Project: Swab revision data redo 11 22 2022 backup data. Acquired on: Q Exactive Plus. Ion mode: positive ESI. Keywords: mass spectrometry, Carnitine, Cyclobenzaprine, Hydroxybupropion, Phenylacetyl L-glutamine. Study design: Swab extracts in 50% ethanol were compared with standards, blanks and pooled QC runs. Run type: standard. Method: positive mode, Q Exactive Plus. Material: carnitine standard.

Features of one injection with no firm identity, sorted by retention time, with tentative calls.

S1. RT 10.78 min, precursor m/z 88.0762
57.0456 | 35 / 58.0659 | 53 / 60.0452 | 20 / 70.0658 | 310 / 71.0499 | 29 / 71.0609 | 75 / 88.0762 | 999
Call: Likely formula C4H9NO ([M+H]+, ion C4H10NO+).
Candidates for C4H9NO [M+H]+, with the chance of each: 0.06 3-iminobutan-2-ol, CC(=N)C(C)O | 0.06 4-iminobutan-2-ol, CC(O)CC=N | 0.05 4-iminobutan-1-ol, N=CCCCO | 0.83 something else

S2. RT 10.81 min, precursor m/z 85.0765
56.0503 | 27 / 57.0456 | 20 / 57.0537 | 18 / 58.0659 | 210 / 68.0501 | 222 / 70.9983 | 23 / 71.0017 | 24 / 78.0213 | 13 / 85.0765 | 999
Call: Likely formula C4H8N2 ([M+H]+, ion C4H9N2+).

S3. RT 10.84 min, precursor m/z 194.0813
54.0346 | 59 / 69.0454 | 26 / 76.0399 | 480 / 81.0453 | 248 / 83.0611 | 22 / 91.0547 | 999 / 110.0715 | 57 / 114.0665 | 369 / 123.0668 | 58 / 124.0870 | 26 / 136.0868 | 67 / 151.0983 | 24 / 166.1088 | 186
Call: Likely Phenylacetylglycine, O=C(O)CNC(=O)Cc1ccccc1 (C10H11NO3, [M+H]+). Likely class: Carboxylic acids and derivatives.
Candidates for C10H11NO3 [M+H]+, with the chance of each: 0.75 Phenylacetylglycine, O=C(O)CNC(=O)Cc1ccccc1 | 0.25 something else

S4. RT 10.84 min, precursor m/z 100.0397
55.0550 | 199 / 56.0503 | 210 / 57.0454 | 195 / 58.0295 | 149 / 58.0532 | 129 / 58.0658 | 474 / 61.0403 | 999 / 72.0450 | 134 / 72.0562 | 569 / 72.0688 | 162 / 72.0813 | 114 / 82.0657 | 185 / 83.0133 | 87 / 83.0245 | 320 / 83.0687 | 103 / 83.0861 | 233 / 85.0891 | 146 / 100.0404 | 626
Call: Precursor loses CO to 72.0450, C2H2O to 58.0295, CO2 to 56.0503. By mass alone: 83.0133 C4H3O2+, 72.0450 C3H6NO+, 58.0295 C2H4NO+, 56.0503 C3H6N+.

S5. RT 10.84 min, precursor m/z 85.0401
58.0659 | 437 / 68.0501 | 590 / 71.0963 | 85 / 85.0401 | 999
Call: Ion formula probably C3H5N2O+. A better scan would help confirm this.

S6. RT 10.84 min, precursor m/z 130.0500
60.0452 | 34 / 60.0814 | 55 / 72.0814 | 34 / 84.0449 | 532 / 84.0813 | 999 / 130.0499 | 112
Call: Likely formula C5H7NO3 ([M+H]+, ion C5H8NO3+).

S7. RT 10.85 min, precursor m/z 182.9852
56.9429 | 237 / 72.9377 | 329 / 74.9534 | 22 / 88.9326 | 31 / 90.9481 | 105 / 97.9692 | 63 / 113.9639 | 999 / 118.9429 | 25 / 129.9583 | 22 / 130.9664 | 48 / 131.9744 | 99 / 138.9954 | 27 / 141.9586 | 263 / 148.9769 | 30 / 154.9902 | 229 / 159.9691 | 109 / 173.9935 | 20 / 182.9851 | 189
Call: Likely inorganic or metal-containing ion.

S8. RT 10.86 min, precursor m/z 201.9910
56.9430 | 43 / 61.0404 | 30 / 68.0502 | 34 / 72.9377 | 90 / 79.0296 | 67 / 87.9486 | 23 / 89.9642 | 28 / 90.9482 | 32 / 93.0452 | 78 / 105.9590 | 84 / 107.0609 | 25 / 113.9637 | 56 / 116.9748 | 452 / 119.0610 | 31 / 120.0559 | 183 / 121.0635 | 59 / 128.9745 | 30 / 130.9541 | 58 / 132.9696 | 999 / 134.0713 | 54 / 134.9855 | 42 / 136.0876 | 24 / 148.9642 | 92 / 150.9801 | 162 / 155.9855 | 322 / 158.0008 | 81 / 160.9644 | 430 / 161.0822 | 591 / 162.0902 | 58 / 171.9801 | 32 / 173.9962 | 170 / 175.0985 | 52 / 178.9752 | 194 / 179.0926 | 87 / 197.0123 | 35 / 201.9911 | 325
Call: Probably not a sample metabolite as such: iron adduct ion, FeC4H8N3O3+.

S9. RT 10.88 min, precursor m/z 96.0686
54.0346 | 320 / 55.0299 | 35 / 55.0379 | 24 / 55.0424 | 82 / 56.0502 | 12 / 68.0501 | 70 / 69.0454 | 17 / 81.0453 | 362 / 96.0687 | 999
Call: By mass alone: 81.0453 C4H5N2+, 68.0501 C4H6N+, 55.0299 C2H3N2+, 54.0346 C3H4N+.

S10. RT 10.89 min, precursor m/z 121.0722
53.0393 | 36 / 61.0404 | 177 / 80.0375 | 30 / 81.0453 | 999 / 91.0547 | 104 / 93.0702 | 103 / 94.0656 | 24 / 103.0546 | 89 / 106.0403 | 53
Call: Unknown.

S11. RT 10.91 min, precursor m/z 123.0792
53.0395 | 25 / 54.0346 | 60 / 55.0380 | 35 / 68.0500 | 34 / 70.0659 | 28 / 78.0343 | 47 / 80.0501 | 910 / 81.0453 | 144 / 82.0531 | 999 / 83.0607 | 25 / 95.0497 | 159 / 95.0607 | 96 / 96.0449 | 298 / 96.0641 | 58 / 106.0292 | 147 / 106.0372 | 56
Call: By mass alone: 95.0607 C5H7N2+, 95.0497 C6H7O+, 81.0453 C4H5N2+, 80.0501 C5H6N+, 54.0346 C3H4N+.

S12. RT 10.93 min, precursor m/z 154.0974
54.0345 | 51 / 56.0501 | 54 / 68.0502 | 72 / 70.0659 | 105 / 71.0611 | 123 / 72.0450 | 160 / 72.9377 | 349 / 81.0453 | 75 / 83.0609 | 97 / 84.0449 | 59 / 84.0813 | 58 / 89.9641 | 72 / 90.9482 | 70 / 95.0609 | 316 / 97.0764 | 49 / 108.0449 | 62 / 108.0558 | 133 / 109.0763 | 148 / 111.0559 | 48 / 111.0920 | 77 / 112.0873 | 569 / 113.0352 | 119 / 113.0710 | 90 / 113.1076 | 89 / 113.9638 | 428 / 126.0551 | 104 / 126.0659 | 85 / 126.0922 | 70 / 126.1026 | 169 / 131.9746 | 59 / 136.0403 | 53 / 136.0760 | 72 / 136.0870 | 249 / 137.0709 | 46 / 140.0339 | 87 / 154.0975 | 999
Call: Likely formula C7H11N3O ([M+H]+, ion C7H12N3O+).

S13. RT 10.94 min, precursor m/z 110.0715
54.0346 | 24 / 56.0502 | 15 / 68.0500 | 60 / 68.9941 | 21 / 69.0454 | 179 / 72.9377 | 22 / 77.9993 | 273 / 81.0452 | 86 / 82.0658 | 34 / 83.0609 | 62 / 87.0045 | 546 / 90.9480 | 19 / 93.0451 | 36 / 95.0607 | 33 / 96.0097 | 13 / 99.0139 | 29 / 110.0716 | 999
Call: Ion formula probably C5H8N3+.

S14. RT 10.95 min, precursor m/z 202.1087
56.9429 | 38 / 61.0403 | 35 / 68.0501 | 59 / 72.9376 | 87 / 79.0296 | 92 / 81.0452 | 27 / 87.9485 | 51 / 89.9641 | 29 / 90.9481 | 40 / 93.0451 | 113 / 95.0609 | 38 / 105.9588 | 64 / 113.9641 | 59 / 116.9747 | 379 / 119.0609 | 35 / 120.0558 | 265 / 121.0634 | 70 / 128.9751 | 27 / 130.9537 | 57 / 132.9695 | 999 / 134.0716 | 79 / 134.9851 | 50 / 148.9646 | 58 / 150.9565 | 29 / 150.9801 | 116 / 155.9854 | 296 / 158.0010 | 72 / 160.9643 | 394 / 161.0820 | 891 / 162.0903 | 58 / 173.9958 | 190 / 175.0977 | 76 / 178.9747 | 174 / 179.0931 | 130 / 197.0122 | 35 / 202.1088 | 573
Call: The ion is C10H12N5+. A better scan would help confirm this. Some main peaks are unassigned, so the spectrum may be mixed.

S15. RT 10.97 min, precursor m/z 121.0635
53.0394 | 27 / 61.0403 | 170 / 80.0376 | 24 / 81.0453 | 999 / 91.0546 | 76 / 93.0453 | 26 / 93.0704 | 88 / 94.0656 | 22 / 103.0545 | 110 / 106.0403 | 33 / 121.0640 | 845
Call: By mass alone: 103.0545 C8H7+, 93.0704 C7H9+, 91.0546 C7H7+, 81.0453 C4H5N2+.

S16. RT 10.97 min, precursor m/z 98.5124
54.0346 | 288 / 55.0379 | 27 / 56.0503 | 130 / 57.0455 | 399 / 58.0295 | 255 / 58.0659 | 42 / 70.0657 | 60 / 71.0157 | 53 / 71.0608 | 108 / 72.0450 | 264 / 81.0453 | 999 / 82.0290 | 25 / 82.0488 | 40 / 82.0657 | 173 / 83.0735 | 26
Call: Not annotated.
